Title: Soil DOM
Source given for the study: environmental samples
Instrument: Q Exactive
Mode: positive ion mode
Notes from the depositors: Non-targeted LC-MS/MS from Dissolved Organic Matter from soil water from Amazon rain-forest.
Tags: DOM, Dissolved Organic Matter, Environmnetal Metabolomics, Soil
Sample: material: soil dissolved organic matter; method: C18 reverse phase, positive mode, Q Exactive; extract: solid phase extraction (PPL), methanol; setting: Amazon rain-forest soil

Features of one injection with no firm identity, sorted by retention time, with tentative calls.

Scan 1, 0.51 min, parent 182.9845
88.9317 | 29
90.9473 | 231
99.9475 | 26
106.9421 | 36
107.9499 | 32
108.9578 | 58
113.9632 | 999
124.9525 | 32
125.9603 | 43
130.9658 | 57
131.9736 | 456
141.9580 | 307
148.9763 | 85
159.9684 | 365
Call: Probably not a sample metabolite as such: iron adduct ion, FeC5H7N2O2+. Confidence 0.91.

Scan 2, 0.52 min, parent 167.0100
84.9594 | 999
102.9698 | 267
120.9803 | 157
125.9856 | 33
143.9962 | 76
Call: Probably not a sample metabolite as such: calcium adduct ion, CaC3H8N2O2Na+. Confidence 0.86.

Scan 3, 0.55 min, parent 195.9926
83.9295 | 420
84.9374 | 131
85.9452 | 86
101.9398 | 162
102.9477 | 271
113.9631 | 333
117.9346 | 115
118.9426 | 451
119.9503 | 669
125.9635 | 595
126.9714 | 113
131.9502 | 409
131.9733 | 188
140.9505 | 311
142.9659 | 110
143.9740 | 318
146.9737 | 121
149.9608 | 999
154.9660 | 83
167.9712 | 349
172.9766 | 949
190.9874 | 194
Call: Reads as inorganic or metal-containing ion. Confidence 0.80.

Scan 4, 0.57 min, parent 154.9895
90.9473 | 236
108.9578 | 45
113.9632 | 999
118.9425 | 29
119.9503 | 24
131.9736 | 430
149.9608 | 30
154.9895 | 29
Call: Reads as inorganic or metal-containing ion. Confidence 0.80.

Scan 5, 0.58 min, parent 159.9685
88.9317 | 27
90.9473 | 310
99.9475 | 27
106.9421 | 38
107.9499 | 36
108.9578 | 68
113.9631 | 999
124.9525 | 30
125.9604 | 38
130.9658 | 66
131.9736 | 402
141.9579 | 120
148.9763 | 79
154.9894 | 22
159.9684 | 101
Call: Reads as inorganic or metal-containing ion. Confidence 0.80.

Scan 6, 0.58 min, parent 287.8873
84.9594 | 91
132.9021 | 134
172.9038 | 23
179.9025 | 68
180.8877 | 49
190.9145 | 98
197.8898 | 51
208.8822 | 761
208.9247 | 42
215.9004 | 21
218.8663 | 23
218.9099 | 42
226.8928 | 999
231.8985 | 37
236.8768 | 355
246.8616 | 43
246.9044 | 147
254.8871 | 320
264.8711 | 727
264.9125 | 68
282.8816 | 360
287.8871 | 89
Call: Reads as inorganic or metal-containing ion. Confidence 0.80.

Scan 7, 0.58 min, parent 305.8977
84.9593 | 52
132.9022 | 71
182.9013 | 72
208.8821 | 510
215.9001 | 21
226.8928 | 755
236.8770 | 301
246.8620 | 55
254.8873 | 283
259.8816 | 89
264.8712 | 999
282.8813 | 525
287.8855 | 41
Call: Reads as inorganic or metal-containing ion. Confidence 0.80.

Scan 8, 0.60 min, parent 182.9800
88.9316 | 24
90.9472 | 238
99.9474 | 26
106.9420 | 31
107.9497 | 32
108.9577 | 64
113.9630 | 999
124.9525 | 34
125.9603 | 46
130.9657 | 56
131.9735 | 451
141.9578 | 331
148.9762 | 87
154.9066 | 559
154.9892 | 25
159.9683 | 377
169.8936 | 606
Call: Reads as inorganic or metal-containing ion. Confidence 0.80.

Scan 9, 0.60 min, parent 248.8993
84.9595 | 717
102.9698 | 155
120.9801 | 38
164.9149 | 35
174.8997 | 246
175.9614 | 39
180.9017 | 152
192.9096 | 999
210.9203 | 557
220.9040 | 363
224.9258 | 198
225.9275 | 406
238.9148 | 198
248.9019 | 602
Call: Reads as inorganic or metal-containing ion. Confidence 0.80.

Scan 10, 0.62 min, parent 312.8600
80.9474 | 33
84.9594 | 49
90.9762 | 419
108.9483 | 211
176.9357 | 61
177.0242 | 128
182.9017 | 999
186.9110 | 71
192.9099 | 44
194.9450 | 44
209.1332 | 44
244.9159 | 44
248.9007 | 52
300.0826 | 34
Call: Reads as inorganic or metal-containing ion. Confidence 0.80.

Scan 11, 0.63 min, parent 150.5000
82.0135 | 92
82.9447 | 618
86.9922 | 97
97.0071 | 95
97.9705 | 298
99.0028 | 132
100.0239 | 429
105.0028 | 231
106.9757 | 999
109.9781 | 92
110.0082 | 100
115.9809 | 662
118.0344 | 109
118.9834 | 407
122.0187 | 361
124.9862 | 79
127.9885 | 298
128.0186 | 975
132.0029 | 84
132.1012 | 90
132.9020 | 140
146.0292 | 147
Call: No confident formula. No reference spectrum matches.

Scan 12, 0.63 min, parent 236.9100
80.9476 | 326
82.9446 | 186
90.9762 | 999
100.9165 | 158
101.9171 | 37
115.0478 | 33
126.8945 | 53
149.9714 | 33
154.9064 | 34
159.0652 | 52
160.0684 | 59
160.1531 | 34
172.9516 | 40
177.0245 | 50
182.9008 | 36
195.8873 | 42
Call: Reads as inorganic or metal-containing ion. Confidence 0.65.

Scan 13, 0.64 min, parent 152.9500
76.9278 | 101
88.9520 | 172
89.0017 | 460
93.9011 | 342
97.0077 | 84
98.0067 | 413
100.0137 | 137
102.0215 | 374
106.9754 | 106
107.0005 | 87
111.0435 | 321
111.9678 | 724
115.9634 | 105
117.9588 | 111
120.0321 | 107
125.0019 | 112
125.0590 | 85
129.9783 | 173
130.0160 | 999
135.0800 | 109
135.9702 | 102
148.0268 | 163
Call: No confident formula. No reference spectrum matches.

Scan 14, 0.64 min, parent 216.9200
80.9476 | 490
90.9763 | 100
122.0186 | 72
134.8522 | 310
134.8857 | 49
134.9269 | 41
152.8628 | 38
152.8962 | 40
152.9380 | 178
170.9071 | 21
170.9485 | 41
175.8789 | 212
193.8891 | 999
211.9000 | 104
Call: Reads as inorganic or metal-containing ion. Confidence 0.80.

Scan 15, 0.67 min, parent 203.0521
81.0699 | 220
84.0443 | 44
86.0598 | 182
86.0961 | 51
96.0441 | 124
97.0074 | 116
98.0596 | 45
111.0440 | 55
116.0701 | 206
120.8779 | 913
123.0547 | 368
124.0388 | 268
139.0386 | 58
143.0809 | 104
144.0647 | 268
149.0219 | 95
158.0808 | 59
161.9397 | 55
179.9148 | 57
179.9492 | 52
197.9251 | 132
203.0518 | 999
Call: Precursor loses 3 H2O to 149.0219. Small ions: 124.0388 C6H6NO2+, 123.0547 C6H7N2O+, 96.0441 C5H6NO+. No confident formula. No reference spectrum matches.
